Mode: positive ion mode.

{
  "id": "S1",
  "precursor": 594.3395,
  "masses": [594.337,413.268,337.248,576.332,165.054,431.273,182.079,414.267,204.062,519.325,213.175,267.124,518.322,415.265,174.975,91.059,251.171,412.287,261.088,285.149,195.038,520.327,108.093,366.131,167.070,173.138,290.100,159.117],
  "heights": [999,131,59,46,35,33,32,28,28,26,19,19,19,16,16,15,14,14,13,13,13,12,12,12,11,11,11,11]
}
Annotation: By mass alone: 159.117 C12H15+. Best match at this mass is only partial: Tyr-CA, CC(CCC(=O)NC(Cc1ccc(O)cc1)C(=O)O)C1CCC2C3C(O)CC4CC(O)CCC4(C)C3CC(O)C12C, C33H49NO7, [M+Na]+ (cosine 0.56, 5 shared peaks). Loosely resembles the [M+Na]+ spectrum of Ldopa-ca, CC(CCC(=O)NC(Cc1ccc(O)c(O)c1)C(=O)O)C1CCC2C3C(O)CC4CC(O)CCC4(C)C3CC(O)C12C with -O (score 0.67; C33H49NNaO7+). RT 5.2 min.

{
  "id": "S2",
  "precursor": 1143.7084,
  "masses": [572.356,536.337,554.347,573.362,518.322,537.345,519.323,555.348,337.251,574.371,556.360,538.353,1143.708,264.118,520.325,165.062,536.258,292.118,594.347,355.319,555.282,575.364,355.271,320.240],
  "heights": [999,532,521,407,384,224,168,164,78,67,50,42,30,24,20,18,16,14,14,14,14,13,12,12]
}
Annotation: The ion is C66H99N2O14+. Much of the strong signal is not assigned to this ion. RT 5.2 min.

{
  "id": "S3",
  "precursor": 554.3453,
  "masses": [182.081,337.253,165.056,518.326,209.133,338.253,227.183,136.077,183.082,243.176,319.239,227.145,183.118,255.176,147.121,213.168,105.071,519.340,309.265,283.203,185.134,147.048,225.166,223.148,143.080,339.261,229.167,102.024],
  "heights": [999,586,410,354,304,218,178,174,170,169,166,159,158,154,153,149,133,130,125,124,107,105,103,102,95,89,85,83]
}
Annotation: [M+H-H2O]+ of C33H49NO7; probably Tyr-CA, CC(CCC(=O)NC(Cc1ccc(O)cc1)C(=O)O)C1CCC2C3C(O)CC4CC(O)CCC4(C)C3CC(O)C12C or a near isomer. Class: Steroids and steroid derivatives. RT 5.2 min.
Chance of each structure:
  Tyr-CA, CC(CCC(=O)NC(Cc1ccc(O)cc1)C(=O)O)C1CCC2C3C(O)CC4CC(O)CCC4(C)C3CC(O)C12C as [M+H-H2O]+: 32%
  CC(CCC(=O)NC(Cc1ccc(O)cc1)C(=O)O)C1C(O)CC2C3C(O)CC4CC(O)CCC4(C)C3CCC21C as [M+H-H2O]+ (in silico): 4%
  CC(CCC(=O)NC(Cc1ccc(O)cc1)C(=O)O)C1CCC2C3C=CC4CC(O)CCC4(C)C3CC(O)C12C as [M+H]+ (in silico): 3%
  something else: 61%
Peak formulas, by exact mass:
  105.071: C8H9+
  136.077: C8H10NO+
  182.081: C9H12NO3+
  183.118: C14H15+
  209.133: C16H17+
  223.148: C17H19+
  227.145: C16H19O+
  243.176: C17H23O+
  337.253: C24H33O+
  338.253: C16H36NO6+
  518.326: C33H44NO4+ loss of 2 H2O

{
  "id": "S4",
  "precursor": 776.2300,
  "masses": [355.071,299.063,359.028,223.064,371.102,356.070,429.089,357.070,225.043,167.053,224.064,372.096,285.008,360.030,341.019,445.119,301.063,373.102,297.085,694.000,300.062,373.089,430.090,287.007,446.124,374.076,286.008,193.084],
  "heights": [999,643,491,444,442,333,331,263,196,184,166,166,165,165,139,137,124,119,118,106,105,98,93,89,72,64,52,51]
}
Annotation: Likely siloxane background ion. RT 10.6 min.

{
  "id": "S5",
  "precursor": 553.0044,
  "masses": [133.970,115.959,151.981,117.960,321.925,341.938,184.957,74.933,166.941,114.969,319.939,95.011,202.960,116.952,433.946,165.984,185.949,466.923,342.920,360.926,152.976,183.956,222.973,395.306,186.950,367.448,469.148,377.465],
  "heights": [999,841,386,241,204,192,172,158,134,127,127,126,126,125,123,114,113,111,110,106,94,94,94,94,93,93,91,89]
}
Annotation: Likely inorganic or metal-containing ion. RT 13.7 min.

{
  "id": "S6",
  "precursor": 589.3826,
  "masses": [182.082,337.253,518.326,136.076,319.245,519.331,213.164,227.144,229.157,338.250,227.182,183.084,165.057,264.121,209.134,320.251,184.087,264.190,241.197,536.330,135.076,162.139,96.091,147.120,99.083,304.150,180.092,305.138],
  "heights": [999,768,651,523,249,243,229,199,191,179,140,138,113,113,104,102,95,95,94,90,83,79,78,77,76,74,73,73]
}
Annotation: [M+NH4]+ of C33H49NO7; probably Tyr-CA, CC(CCC(=O)NC(Cc1ccc(O)cc1)C(=O)O)C1CCC2C3C(O)CC4CC(O)CCC4(C)C3CC(O)C12C or a near isomer. Class: Steroids and steroid derivatives. RT 5.2 min.
Chance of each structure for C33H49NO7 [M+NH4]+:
  Tyr-CA, CC(CCC(=O)NC(Cc1ccc(O)cc1)C(=O)O)C1CCC2C3C(O)CC4CC(O)CCC4(C)C3CC(O)C12C: 23%
  something else: 77%
Peak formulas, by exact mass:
  135.076: C4H11N2O3+
  136.076: C8H10NO+
  182.082: C9H12NO3+
  213.164: C16H21+
  227.144: C16H19O+
  305.138: C17H21O5+
  337.253: C24H33O+
  338.250: C23H32NO+
  518.326: C33H44NO4+ loss of H9NO3

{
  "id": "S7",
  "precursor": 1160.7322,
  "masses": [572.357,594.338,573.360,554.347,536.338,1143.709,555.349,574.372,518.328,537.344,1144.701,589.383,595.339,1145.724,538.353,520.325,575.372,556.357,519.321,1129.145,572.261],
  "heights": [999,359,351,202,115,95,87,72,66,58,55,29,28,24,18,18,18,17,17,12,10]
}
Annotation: The ion is C66H102N3O14+. Another ion of the same compound would help confirm this. Much of the strong signal is not assigned to this ion. RT 5.2 min.

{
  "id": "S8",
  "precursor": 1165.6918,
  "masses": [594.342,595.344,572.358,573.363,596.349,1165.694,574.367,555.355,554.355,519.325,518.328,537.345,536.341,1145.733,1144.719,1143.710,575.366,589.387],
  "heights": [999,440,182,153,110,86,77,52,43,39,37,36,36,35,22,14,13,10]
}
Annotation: The ion is C66H98N2NaO14+. Much of the strong signal is not assigned to this ion. RT 5.2 min.

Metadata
Acquired on: maXis
Study design: Synthetic bile acids (cholic and muricholic acid) conjugated with amino acids (tyrosine, leucine, isoleucine, phenylalanine) were analysed as reference standards. The set supports spectral library building rather than a biological comparison.
Preparation in this study: Synthetic standards diluted 1 in 50 and analysed by LC-MS/MS on a Bruker maXis instrument.
Run details: material: cholic acid conjugated with tyrosine; run type: standard; method: Bruker maXis, 1 in 50 dilution
Dataset: Amino Acid Conjugate Bile Acids
Tags: bile acid
